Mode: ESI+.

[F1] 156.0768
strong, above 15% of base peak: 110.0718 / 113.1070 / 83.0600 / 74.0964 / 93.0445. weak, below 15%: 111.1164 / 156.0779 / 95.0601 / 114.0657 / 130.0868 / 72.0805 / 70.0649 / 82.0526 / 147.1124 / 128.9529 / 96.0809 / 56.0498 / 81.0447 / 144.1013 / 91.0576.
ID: By mass alone: 110.0718 C5H8N3+, 95.0601 C5H7N2+, 93.0445 C5H5N2+, 83.0600 C4H7N2+, 74.0964 C4H12N+, 72.0805 C4H10N+, 70.0649 C4H8N+. Possible markers: 110.0718 (histidine immonium). No formula scored well. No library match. Retention time: 18.0 min.

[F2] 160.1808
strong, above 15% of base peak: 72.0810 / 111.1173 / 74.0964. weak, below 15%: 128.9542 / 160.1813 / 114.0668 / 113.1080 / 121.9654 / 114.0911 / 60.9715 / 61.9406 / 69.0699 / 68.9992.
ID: By mass alone: 74.0964 C4H12N+, 72.0810 C4H10N+. No formula scored well. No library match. Retention time: 18.5 min.

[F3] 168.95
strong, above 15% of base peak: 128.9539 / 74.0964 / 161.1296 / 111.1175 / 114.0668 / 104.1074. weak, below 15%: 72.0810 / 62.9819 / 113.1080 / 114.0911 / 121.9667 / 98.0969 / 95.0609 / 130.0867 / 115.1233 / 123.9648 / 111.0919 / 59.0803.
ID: No formula scored well. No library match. Retention time: 17.3 min.

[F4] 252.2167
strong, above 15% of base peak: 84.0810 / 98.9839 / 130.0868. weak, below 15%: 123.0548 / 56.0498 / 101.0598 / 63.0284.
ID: No formula scored well. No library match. Retention time: 17.3 min.

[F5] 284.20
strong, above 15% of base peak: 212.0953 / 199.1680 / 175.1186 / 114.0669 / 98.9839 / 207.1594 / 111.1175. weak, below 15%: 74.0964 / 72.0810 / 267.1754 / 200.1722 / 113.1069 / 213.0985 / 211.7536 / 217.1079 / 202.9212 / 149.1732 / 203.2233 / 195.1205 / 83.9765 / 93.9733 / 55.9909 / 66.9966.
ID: By mass alone: 74.0964 C4H12N+, 72.0810 C4H10N+. No formula scored well. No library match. Retention time: 19.3 min.

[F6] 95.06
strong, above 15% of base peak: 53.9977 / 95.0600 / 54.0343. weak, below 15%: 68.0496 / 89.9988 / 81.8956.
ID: By mass alone: 68.0496 C4H6N+, 54.0343 C3H4N+. No formula scored well. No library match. Retention time: 23.2 min.

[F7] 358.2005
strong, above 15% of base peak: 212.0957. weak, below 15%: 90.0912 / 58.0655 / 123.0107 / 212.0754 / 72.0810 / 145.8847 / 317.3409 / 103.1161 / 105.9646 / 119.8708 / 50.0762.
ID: By mass alone: 90.0912 C4H12NO+, 58.0655 C3H8N+. No formula scored well. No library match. Retention time: 17.9 min.

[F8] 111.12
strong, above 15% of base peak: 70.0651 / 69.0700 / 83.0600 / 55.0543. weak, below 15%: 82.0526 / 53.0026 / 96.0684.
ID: No formula scored well. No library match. Retention time: 24.0 min.

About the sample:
Organism or sample type: Homo sapiens
MS platform: Q Exactive
Method: pHILIC, Q Exactive, positive mode MS/MS
Clinical group: resistant hypertension patients
Extract: chloroform/methanol/water (1:3:1)
Material: urine
Smoking: NonSmoker
Dataset: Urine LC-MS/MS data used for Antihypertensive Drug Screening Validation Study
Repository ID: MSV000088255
